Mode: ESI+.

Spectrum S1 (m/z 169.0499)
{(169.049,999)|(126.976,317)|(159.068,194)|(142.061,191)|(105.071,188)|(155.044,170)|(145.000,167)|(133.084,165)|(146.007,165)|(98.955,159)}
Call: Ion formula probably C8H9O4+. A better scan would help confirm this. Much of the strong signal is not assigned to this ion. Elutes at 1.9 min.

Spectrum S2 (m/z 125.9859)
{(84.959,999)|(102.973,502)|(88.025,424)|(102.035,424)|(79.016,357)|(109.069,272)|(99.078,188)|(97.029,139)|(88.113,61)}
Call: No confident match or formula. Elutes at 1.9 min.

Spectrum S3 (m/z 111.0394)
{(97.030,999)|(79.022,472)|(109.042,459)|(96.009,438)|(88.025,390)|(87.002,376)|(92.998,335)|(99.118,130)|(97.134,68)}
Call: Unknown. Elutes at 1.9 min.

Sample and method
Source: Homo sapiens
Acquired on: maXis (Bruker Daltonics maXis series)
Preparation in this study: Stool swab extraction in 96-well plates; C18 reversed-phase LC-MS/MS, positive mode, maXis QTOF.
Material: human stool
Data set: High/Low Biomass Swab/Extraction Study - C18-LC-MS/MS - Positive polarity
